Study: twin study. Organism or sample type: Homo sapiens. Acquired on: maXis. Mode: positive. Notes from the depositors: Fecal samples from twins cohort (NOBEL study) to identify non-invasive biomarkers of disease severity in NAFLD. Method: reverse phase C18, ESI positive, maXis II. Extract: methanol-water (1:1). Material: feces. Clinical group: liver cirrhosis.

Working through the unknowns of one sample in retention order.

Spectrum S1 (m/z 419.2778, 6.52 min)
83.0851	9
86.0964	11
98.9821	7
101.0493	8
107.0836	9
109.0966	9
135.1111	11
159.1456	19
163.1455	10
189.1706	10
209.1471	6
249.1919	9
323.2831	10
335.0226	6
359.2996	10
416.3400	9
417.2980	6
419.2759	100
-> Small ions: 86.0964 C5H12N+, 83.0851 C6H11+. Commonly read as 86.0964 (leucine or isoleucine immonium), though other structures fit. No formula scored well. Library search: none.

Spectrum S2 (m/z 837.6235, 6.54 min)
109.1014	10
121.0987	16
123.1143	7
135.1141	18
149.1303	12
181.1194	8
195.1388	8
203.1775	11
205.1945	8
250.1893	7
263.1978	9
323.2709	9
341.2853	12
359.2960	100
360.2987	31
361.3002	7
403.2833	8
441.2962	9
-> Small ions: 109.1014 C8H13+. No formula scored well. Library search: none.

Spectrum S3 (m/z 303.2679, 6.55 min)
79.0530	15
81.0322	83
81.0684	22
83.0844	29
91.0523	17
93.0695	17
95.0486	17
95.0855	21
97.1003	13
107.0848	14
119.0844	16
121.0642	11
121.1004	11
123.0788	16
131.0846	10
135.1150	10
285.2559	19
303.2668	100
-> The ion is C21H35O+. Estimated probability 1.00.
Annotated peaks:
- 303.2668 precursor
- 285.2559 C21H33+ loss of H2O
- 131.0846 C10H11+ loss of C11H24O
- 121.1004 C9H13+ loss of C12H22O
- 121.0642 C8H9O+ loss of C13H26
- 119.0844 C9H11+ loss of C12H24O
- 107.0848 C8H11+ loss of C13H24O
- 97.1003 C7H13+
- 95.0855 C7H11+
- 95.0486 C6H7O+
- 93.0695 C7H9+
- 83.0844 C6H11+
- 79.0530 C6H7+
Chance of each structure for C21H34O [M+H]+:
- 0.11 2-[(8Z,11Z)-heptadeca-8,11-dienyl]furan, CCCCCC=CCC=CCCCCCCCc1ccco1
- 0.89 none of these

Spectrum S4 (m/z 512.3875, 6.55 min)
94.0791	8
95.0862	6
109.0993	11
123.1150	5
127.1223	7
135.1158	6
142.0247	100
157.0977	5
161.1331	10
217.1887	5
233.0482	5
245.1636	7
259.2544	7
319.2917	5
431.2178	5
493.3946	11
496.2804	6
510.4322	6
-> Best ion formula, uncertain: C29H55NO4P+. This scan alone may not settle the call.

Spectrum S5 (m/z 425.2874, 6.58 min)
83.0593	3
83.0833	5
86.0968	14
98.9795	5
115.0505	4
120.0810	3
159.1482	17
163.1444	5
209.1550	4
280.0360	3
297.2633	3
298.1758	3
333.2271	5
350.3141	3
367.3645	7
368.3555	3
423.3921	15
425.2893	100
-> Small ions: 120.0810 C8H10N+, 86.0968 C5H12N+, 83.0593 C4H7N2+. Commonly read as 120.0810 (phenylalanine immonium), 86.0968 (leucine or isoleucine immonium), though other structures fit. No formula scored well. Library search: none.

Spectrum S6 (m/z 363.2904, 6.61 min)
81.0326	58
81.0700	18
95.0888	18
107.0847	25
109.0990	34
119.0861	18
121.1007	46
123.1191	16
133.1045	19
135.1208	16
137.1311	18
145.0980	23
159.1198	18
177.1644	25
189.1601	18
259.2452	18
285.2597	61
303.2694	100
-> Best ion formula, uncertain: C23H39O3+.

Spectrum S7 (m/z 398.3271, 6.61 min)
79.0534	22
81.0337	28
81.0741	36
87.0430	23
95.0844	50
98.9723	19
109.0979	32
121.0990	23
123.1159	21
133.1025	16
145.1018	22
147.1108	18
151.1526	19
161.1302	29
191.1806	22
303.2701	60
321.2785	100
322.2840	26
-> Best ion formula, uncertain: C23H44NO4+.

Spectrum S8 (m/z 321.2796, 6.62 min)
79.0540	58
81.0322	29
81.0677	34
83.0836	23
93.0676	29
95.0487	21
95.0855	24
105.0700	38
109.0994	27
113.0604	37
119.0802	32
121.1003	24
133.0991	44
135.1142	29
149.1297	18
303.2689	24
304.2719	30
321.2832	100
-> Precursor loses H2O to 303.2689. Small ions: 121.1003 C9H13+, 119.0802 C4H11N2O2+, 113.0604 C6H9O2+, 105.0700 C8H9+, 95.0855 C7H11+, 79.0540 C6H7+. No formula scored well. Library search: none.

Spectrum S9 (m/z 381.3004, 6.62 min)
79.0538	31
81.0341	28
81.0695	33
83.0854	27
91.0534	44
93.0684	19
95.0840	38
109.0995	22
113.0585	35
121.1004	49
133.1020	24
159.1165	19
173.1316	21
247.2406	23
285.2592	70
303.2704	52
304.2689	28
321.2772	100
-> Best ion formula, uncertain: C23H41O4+. Estimated probability 0.59.
Annotated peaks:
- 321.2772 C21H37O2+ loss of C2H4O2
- 247.2406 C18H31+ loss of C5H10O4
- 173.1316 C13H17+
- 159.1165 C12H15+
- 121.1004 C9H13+
- 113.0585 C6H9O2+
- 91.0534 C7H7+
- 83.0854 C6H11+
- 81.0695 C6H9+
- 81.0341 C5H5O+
- 79.0538 C6H7+
Chance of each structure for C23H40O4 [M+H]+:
- 0.16 Persin, CCCCCC=CCC=CCCCCCCCC(=O)CC(O)COC(C)=O
- 0.84 none of these

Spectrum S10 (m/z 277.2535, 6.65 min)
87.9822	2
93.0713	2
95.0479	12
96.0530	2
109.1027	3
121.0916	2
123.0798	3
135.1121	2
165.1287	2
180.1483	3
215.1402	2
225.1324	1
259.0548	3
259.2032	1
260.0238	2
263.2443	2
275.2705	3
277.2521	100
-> The ion is C19H33O+. This scan alone may not settle the call.

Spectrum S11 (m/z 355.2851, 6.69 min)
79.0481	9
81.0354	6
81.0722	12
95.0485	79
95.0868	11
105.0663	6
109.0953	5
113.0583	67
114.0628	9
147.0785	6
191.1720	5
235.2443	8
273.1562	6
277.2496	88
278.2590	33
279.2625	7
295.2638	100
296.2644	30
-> Best ion formula, uncertain: C21H39O4+. This scan alone may not settle the call. Estimated probability 0.71.
Annotated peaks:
- 295.2638 C19H35O2+ loss of C2H4O2
- 95.0485 C6H7O+

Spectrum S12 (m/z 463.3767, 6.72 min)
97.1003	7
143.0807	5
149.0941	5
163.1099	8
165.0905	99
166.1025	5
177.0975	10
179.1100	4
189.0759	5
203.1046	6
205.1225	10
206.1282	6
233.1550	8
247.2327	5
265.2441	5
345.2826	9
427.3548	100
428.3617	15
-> Ion C29H51O4+, likely [M+H]+ of C29H50O4; structure open. Estimated probability 0.71.
Annotated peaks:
- 428.3617 C29H48O2+•
- 427.3548 C29H47O2+ loss of 2 H2O
- 205.1225 C13H17O2+
- 165.0905 C10H13O2+
- 97.1003 C7H13+
Chance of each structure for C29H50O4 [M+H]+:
- 0.08 CC1=C(C)C(=O)C(CCC(C)(O)CCCC(C)CCCC(C)CCCC(C)(C)O)=C(C)C1=O
- 0.06 CC1=C(C)C(=O)C(CCC(C)(O)CCCC(C)CCCC(C)CCCC(C)CO)=C(C)C1=O
- 0.86 none of these

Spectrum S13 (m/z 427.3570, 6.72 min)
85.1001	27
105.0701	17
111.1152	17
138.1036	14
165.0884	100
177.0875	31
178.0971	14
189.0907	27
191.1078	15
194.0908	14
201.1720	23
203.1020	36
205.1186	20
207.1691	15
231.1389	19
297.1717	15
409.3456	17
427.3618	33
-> Best ion formula, uncertain: C29H47O2+. This scan alone may not settle the call. Some main peaks are unassigned, so the spectrum may be mixed.

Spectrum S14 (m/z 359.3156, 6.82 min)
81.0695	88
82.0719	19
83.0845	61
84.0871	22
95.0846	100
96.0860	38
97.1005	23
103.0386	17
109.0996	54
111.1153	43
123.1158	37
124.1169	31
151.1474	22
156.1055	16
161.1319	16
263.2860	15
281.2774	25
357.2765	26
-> The ion is C21H43O4+.

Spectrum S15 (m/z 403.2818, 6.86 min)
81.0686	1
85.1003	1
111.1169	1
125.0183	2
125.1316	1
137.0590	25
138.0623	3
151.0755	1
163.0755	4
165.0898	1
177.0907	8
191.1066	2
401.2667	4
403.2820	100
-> Ion C23H40NaO4+, likely [M+Na]+ of C23H40O4; structure open. This scan alone may not settle the call. Estimated probability 0.80.
Annotated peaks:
- 403.2820 precursor
- 191.1066 C12H15O2+
- 177.0907 C11H13O2+
- 163.0755 C10H11O2+
- 151.0755 C9H11O2+
- 137.0590 C8H9O2+
- 125.1316 C9H17+
- 111.1169 C8H15+
Chance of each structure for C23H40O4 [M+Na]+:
- 0.16 [(5E,12Z)-2-hydroxy-4-oxohenicosa-5,12-dienyl] acetate, CCCCCCCCC=CCCCCCC=CC(=O)CC(O)COC(C)=O
- 0.84 none of these

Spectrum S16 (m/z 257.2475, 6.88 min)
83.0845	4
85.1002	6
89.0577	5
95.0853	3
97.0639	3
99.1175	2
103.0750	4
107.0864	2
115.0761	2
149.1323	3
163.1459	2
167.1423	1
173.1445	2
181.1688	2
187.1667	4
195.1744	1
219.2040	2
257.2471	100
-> The ion is C16H33O2+.

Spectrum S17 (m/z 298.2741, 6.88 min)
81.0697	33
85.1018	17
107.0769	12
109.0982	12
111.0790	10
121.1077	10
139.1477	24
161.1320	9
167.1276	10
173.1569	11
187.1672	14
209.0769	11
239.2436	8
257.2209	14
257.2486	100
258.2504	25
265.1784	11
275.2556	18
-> The ion is C18H36NO2+.

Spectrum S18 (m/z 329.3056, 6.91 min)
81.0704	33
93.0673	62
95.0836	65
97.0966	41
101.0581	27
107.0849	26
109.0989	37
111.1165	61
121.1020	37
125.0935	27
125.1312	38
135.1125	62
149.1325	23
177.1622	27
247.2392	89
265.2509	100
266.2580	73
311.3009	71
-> The ion is C20H41O3+. Another ion of the same compound would help confirm this. Some main peaks are unassigned, so the spectrum may be mixed.

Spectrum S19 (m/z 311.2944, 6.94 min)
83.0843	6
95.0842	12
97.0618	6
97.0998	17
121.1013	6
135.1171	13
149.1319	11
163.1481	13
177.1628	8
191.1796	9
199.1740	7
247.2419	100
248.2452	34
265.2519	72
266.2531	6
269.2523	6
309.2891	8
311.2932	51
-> Ion C20H39O2+, likely [M+H]+ of C20H38O2; structure open. This scan alone may not settle the call. Estimated probability 0.76.
Annotated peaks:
- 311.2932 precursor
- 265.2519 C18H33O+ loss of C2H6O
- 247.2419 C18H31+ loss of C2H8O2
- 163.1481 C12H19+ loss of C8H20O2
- 149.1319 C11H17+ loss of C9H22O2
- 135.1171 C10H15+ loss of C10H24O2
- 121.1013 C9H13+ loss of C11H26O2
- 83.0843 C6H11+

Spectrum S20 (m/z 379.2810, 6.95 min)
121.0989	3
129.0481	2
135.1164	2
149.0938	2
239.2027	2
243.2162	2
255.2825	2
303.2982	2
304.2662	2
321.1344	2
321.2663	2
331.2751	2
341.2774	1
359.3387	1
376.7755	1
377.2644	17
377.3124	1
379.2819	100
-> Best ion formula, uncertain: C21H40NaO4+.

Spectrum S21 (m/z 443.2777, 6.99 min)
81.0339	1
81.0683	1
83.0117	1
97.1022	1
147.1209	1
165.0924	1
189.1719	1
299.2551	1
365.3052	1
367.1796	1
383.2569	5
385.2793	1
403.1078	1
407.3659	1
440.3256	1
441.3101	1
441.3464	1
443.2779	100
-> Best ion formula, uncertain: C25H40NaO5+. This scan alone may not settle the call.

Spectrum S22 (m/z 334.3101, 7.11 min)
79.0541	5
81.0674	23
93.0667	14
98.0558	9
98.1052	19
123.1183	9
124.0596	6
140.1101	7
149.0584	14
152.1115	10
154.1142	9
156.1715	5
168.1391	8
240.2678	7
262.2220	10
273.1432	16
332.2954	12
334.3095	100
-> Best ion formula, uncertain: C22H40NO+. This scan alone may not settle the call.

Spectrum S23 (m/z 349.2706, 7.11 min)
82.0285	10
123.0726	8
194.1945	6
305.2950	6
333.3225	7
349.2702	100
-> The ion is C20H38NaO3+. Another ion of the same compound would help confirm this.

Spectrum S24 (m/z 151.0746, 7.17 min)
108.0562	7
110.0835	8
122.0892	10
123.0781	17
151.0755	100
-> The ion is C9H11O2+. This scan alone may not settle the call.

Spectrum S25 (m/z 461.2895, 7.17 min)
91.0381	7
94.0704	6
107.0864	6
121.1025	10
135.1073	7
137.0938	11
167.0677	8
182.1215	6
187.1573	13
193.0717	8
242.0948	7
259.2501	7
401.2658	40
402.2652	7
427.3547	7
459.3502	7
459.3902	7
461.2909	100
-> Best ion formula, uncertain: C27H41O6+. This scan alone may not settle the call.
